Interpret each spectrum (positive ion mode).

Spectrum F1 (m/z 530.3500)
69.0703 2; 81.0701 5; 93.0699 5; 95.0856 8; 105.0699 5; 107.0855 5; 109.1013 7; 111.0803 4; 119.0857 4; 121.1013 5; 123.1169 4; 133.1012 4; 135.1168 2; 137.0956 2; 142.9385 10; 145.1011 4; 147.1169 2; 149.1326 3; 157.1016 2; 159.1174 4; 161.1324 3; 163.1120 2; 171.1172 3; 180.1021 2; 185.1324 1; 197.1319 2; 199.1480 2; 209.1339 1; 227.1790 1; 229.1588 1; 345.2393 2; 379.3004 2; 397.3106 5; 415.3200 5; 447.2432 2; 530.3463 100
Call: Fragments with one fitting formula: 171.1172 C13H15+, 161.1324 C12H17+, 159.1174 C12H15+, 157.1016 C12H13+, 149.1326 C11H17+, 147.1169 C11H15+, 145.1011 C11H13+, 135.1168 C10H15+, 133.1012 C10H13+, 123.1169 C9H15+, 121.1013 C9H13+, 119.0857 C9H11+, 109.1013 C8H13+, 107.0855 C8H11+, 105.0699 C8H9+, 95.0856 C7H11+, 93.0699 C7H9+, 81.0701 C6H9+, 69.0703 C5H9+. No confident formula. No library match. Retention 3.7 min.

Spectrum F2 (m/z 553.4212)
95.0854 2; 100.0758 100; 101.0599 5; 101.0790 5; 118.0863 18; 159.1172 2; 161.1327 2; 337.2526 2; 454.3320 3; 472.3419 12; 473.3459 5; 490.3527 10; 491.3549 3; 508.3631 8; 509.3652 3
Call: C31H57N2O6+; most likely C31H53NO6 as [M+NH4]+. No structure assigned. Retention 3.8 min.
Fragment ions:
  m/z 100.0758 C5H10NO+
  m/z 101.0599 C5H9O2+
  m/z 118.0863 C5H12NO2+
  m/z 472.3419 C29H46NO4+ (loss of C2H11NO2)
  m/z 490.3527 C29H48NO5+ (loss of C2H9NO)
  m/z 508.3631 C29H50NO6+ (loss of C2H7N)

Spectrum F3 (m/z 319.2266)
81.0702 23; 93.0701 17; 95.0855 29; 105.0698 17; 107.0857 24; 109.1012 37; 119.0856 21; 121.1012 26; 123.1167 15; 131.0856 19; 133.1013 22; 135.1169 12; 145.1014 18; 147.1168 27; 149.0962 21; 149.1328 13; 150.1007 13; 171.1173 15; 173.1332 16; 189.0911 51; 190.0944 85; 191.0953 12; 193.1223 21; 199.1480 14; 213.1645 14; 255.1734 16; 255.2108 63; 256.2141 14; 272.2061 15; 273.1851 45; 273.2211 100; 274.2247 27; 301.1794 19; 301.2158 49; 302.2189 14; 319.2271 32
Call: C20H31O3+; most likely C20H30O3 as [M+H]+. No structure assigned. Retention 3.8 min.
Fragment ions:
  m/z 81.0702 C6H9+
  m/z 93.0701 C7H9+
  m/z 95.0855 C7H11+
  m/z 105.0698 C8H9+
  m/z 107.0857 C8H11+
  m/z 109.1012 C8H13+
  m/z 119.0856 C9H11+
  m/z 121.1012 C9H13+ (loss of C11H18O3)
  m/z 123.1167 C9H15+ (loss of C11H16O3)
  m/z 131.0856 C10H11+ (loss of C10H20O3)
  m/z 133.1013 C10H13+ (loss of C10H18O3)
  m/z 135.1169 C10H15+ (loss of C10H16O3)
  m/z 145.1014 C11H13+ (loss of C9H18O3)
  m/z 147.1168 C11H15+ (loss of C9H16O3)
  m/z 149.0962 C10H13O+ (loss of C10H18O2)
  m/z 149.1328 C11H17+ (loss of C9H14O3)
  m/z 171.1173 C13H15+ (loss of C7H16O3)
  m/z 173.1332 C13H17+ (loss of C7H14O3)
  m/z 189.0911 C12H13O2+ (loss of C8H18O)
  m/z 193.1223 C12H17O2+ (loss of C8H14O)
  m/z 199.1480 C15H19+ (loss of C5H12O3)
  m/z 213.1645 C16H21+ (loss of C4H10O3)
  m/z 255.1734 C18H23O+ (loss of C2H8O2)
  m/z 255.2108 C19H27+ (loss of CH2O2 + H2O)
  m/z 273.1851 C18H25O2+ (loss of C2H6O)
  m/z 273.2211 C19H29O+ (loss of CH2O2)
  m/z 301.2158 C20H29O2+ (loss of H2O)
  m/z 319.2271 precursor

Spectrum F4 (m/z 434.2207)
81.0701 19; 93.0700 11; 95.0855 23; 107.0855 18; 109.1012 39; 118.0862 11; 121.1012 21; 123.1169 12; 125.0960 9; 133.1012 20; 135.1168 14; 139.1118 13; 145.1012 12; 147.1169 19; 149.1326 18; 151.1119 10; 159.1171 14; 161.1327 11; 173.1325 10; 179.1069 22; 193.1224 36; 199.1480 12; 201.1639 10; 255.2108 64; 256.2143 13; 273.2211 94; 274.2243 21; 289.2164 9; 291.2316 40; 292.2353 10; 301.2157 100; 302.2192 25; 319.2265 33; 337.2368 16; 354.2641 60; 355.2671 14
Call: Tentative composition C20H36NO7S+. Retention 3.8 min.
Fragment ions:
  m/z 81.0701 C6H9+
  m/z 93.0700 C7H9+
  m/z 95.0855 C7H11+
  m/z 107.0855 C8H11+
  m/z 109.1012 C8H13+
  m/z 121.1012 C9H13+
  m/z 123.1169 C9H15+
  m/z 125.0960 C8H13O+
  m/z 133.1012 C10H13+
  m/z 135.1168 C10H15+
  m/z 139.1118 C9H15O+
  m/z 145.1012 C11H13+
  m/z 147.1169 C11H15+
  m/z 149.1326 C11H17+
  m/z 151.1119 C10H15O+
  m/z 159.1171 C12H15+
  m/z 161.1327 C12H17+
  m/z 173.1325 C13H17+
  m/z 179.1069 C11H15O2+
  m/z 193.1224 C12H17O2+
  m/z 199.1480 C15H19+
  m/z 201.1639 C15H21+
  m/z 255.2108 C19H27+ (loss of CH9NO7S)
  m/z 273.2211 C19H29O+ (loss of CH7NO6S)
  m/z 289.2164 C19H29O2+ (loss of CH7NO5S)
  m/z 291.2316 C19H31O2+ (loss of CH5NO5S)
  m/z 337.2368 C20H33O4+ (loss of H3NO3S)
  m/z 354.2641 C20H36NO4+ (loss of SO3)

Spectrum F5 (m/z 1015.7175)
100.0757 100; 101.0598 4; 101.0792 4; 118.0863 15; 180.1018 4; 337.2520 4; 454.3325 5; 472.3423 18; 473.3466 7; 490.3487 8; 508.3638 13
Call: Tentative composition C58H99N2O12+. Retention 3.8 min.
Fragment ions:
  m/z 100.0757 C5H10NO+
  m/z 118.0863 C5H12NO2+
  m/z 337.2520 C24H33O+
  m/z 454.3325 C29H44NO3+
  m/z 472.3423 C29H46NO4+
  m/z 490.3487 C36H44N+
  m/z 508.3638 C29H50NO6+

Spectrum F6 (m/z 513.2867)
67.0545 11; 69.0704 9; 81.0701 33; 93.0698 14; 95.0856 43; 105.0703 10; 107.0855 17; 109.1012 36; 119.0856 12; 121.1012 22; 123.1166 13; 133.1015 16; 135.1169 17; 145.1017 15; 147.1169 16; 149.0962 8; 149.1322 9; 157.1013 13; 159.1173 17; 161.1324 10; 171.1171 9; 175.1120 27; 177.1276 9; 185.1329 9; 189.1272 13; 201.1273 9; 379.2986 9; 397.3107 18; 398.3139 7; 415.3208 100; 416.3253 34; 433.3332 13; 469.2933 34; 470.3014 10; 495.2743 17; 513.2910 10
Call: Losses from the precursor: H2O to 495.2743. Fragments with one fitting formula: 171.1171 C13H15+, 161.1324 C12H17+, 159.1173 C12H15+, 157.1013 C12H13+, 149.1322 C11H17+, 147.1169 C11H15+, 145.1017 C11H13+, 135.1169 C10H15+, 133.1015 C10H13+, 123.1166 C9H15+, 121.1012 C9H13+, 119.0856 C9H11+, 109.1012 C8H13+, 107.0855 C8H11+, 105.0703 C8H9+, 95.0856 C7H11+, 93.0698 C7H9+, 81.0701 C6H9+, 69.0704 C5H9+, 67.0545 C5H7+. No confident formula. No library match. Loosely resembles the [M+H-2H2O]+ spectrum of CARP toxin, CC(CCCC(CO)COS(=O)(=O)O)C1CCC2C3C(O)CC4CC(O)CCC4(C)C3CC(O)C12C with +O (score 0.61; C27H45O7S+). Retention 3.8 min.

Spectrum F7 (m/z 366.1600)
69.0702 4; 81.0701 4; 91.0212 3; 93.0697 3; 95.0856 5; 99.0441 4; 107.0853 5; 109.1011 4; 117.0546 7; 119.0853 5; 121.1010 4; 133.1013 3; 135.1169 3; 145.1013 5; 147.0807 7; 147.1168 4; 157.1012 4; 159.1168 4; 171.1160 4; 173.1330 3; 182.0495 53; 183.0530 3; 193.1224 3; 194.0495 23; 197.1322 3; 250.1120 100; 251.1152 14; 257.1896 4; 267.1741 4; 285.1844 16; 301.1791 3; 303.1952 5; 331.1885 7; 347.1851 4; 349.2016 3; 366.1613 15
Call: C16H24N5O3S+; most likely C16H23N5O3S as [M+H]+. No structure assigned. Likely class: Purine nucleosides. Retention 3.8 min.
Ranked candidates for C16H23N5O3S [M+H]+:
  CSc1nc(NCC=C(C)C)c2ncn(C3CC(O)C(CO)O3)c2n1 (in silico): 0.19
  other: 0.81
Fragment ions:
  m/z 69.0702 C5H9+
  m/z 81.0701 C6H9+
  m/z 95.0856 C7H11+
  m/z 107.0853 C8H11+
  m/z 109.1011 C8H13+
  m/z 117.0546 C5H9O3+
  m/z 119.0853 C9H11+
  m/z 145.1013 C11H13+
  m/z 147.0807 C10H11O+
  m/z 147.1168 C11H15+
  m/z 159.1168 C12H15+
  m/z 182.0495 C6H8N5S+ (loss of C10H16O3)
  m/z 194.0495 C7H8N5S+ (loss of C9H16O3)
  m/z 250.1120 C11H16N5S+ (loss of C5H8O3)
  m/z 366.1613 precursor

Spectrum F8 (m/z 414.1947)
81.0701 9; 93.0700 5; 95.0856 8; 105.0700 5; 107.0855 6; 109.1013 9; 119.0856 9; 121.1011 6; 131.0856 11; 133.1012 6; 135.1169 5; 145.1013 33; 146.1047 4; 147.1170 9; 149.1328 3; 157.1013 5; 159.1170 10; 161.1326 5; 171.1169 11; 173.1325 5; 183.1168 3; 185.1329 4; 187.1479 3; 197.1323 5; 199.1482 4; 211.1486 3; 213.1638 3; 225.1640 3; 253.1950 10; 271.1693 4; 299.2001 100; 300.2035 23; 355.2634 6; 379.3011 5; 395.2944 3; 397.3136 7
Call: Tentative composition C20H32NO6S+. The call may need more than this one scan. Some main peaks are unassigned, so the spectrum may be mixed. Retention 3.9 min.

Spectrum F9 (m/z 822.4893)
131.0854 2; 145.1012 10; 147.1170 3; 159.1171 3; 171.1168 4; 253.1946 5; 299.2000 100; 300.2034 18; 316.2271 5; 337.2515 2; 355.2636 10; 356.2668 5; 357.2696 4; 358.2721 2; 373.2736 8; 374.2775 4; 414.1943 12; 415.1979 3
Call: Tentative composition C40H72NO16+. This ion alone may not settle the call. Retention 3.9 min.
Fragment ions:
  m/z 145.1012 C11H13+
  m/z 253.1946 C19H25+
  m/z 299.2000 C20H27O2+
  m/z 316.2271 C20H30NO2+
  m/z 355.2636 C24H35O2+
  m/z 373.2736 C24H37O3+

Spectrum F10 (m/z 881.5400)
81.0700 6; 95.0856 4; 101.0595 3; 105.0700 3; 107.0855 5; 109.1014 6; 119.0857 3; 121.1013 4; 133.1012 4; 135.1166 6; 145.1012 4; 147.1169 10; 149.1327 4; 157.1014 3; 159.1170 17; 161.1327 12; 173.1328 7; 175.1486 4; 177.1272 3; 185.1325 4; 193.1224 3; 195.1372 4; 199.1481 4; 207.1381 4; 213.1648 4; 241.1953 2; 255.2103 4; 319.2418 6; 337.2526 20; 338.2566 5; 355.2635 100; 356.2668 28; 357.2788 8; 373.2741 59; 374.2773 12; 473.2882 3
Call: Fragments with one fitting formula: 173.1328 C13H17+, 161.1327 C12H17+, 159.1170 C12H15+, 147.1169 C11H15+, 135.1166 C10H15+, 109.1014 C8H13+, 107.0855 C8H11+, 81.0700 C6H9+. No confident formula. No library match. Retention 4.0 min.

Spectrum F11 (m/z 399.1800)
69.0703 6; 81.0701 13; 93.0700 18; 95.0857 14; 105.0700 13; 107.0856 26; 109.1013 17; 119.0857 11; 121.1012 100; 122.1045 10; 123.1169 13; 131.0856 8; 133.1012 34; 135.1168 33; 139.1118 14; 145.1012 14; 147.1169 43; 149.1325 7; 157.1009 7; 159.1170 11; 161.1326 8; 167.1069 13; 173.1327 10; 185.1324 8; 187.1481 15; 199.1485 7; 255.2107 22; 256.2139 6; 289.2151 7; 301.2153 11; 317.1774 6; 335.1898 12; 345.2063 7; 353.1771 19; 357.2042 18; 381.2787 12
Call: Tentative composition C21H28NaO6+. This ion alone may not settle the call. Retention 4.1 min.
Fragment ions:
  m/z 69.0703 C5H9+
  m/z 81.0701 C6H9+
  m/z 93.0700 C7H9+
  m/z 95.0857 C7H11+
  m/z 105.0700 C8H9+
  m/z 107.0856 C8H11+
  m/z 109.1013 C8H13+
  m/z 119.0857 C9H11+
  m/z 121.1012 C9H13+
  m/z 123.1169 C9H15+
  m/z 131.0856 C10H11+
  m/z 133.1012 C10H13+
  m/z 135.1168 C10H15+
  m/z 139.1118 C9H15O+
  m/z 145.1012 C11H13+
  m/z 147.1169 C11H15+
  m/z 149.1325 C11H17+
  m/z 157.1009 C12H13+
  m/z 159.1170 C12H15+
  m/z 161.1326 C12H17+
  m/z 167.1069 C10H15O2+
  m/z 173.1327 C13H17+
  m/z 185.1324 C14H17+
  m/z 187.1481 C14H19+
  m/z 199.1485 C15H19+

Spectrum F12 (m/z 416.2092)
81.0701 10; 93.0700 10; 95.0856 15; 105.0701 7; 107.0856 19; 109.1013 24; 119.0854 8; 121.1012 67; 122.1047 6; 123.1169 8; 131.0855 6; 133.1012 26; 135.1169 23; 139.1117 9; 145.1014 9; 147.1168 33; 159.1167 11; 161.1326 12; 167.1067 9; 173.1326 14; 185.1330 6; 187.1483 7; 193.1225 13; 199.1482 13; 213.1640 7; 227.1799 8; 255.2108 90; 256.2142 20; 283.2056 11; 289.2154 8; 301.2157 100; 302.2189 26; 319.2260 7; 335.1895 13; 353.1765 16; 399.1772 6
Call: Fragments with one fitting formula: 173.1326 C13H17+, 161.1326 C12H17+, 159.1167 C12H15+, 147.1168 C11H15+, 145.1014 C11H13+, 135.1169 C10H15+, 133.1012 C10H13+, 131.0855 C10H11+, 123.1169 C9H15+, 121.1012 C9H13+, 119.0854 C9H11+, 109.1013 C8H13+, 107.0856 C8H11+, 105.0701 C8H9+, 95.0856 C7H11+, 93.0700 C7H9+, 81.0701 C6H9+. Ranked ion formulas (unconfirmed): C23H30NO6+, score 0.08. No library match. Retention 4.1 min.

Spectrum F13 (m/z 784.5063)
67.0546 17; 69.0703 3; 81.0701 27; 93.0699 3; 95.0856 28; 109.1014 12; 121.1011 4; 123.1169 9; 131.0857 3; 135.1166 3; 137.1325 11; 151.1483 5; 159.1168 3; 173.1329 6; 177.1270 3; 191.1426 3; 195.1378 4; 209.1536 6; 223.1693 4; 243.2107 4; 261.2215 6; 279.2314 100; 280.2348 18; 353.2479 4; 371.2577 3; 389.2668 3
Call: Fragments with one fitting formula: 173.1329 C13H17+, 137.1325 C10H17+, 123.1169 C9H15+, 109.1014 C8H13+, 95.0856 C7H11+, 81.0701 C6H9+, 67.0546 C5H7+. No confident formula. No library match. Retention 4.2 min.

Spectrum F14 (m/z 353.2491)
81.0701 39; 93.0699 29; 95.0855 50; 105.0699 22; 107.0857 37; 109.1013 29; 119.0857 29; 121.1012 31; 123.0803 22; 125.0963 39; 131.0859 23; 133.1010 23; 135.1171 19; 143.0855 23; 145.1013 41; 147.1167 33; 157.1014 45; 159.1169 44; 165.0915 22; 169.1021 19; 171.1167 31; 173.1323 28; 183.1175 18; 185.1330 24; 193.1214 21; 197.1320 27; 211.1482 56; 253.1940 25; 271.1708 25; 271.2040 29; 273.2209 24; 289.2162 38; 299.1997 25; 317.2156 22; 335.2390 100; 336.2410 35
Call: Tentative composition C24H33O2+. May be an in-source fragment. Retention 4.2 min.
Fragment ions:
  m/z 81.0701 C6H9+
  m/z 93.0699 C7H9+
  m/z 95.0855 C7H11+
  m/z 105.0699 C8H9+
  m/z 107.0857 C8H11+
  m/z 109.1013 C8H13+
  m/z 119.0857 C9H11+
  m/z 121.1012 C9H13+
  m/z 123.0803 C8H11O+
  m/z 125.0963 C8H13O+
  m/z 131.0859 C10H11+
  m/z 133.1010 C10H13+
  m/z 135.1171 C10H15+
  m/z 143.0855 C11H11+
  m/z 145.1013 C11H13+
  m/z 147.1167 C11H15+
  m/z 157.1014 C12H13+ (loss of C12H20O2)
  m/z 159.1169 C12H15+ (loss of C12H18O2)
  m/z 165.0915 C10H13O2+ (loss of C14H20)
  m/z 169.1021 C13H13+ (loss of C11H20O2)
  m/z 171.1167 C13H15+ (loss of C11H18O2)
  m/z 173.1323 C13H17+ (loss of C11H16O2)
  m/z 183.1175 C14H15+ (loss of C10H18O2)
  m/z 185.1330 C14H17+ (loss of C10H16O2)
  m/z 193.1214 C12H17O2+ (loss of C12H16)
  m/z 197.1320 C15H17+ (loss of C9H16O2)
  m/z 211.1482 C16H19+ (loss of C8H14O2)
  m/z 253.1940 C19H25+ (loss of C5H8O2)
  m/z 271.1708 C18H23O2+ (loss of C6H10)
  m/z 273.2209 C19H29O+ (loss of C5H4O)
  m/z 289.2162 C19H29O2+ (loss of C5H4)
  m/z 299.1997 C20H27O2+ (loss of C4H6)
  m/z 335.2390 C24H31O+ (loss of H2O)

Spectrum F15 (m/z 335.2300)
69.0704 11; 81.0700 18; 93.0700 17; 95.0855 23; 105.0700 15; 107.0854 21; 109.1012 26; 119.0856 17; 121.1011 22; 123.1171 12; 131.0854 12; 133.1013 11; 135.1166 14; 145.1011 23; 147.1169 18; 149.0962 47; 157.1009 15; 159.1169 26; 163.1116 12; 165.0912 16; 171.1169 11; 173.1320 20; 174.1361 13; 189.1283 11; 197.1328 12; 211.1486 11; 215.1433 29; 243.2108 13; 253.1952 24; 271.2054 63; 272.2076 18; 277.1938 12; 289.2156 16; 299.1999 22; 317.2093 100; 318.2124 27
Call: Fragments with one fitting formula: 135.1166 C10H15+, 133.1013 C10H13+, 131.0854 C10H11+, 123.1171 C9H15+, 121.1011 C9H13+, 119.0856 C9H11+, 109.1012 C8H13+, 107.0854 C8H11+, 105.0700 C8H9+, 95.0855 C7H11+, 93.0700 C7H9+, 81.0700 C6H9+, 69.0704 C5H9+. No confident formula. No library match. Retention 4.3 min.

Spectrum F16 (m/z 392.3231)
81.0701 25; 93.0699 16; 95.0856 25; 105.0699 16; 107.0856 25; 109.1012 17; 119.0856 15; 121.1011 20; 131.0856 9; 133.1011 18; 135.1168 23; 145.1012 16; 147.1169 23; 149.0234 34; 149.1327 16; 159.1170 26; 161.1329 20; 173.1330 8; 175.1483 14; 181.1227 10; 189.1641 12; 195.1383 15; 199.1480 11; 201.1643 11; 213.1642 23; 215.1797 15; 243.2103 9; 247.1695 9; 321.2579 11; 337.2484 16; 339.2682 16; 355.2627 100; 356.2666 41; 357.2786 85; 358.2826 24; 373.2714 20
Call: Fragments with one fitting formula: 173.1330 C13H17+, 161.1329 C12H17+, 159.1170 C12H15+, 149.1327 C11H17+, 147.1169 C11H15+, 145.1012 C11H13+, 135.1168 C10H15+, 133.1011 C10H13+, 131.0856 C10H11+, 121.1011 C9H13+, 119.0856 C9H11+, 109.1012 C8H13+, 107.0856 C8H11+, 105.0699 C8H9+, 95.0856 C7H11+, 93.0699 C7H9+, 81.0701 C6H9+. No confident formula. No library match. Retention 4.3 min.

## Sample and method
Organism: Rattus norvegicus
MS platform: Q Exactive
Material: feces
Study: ONR RatStudy
Accession: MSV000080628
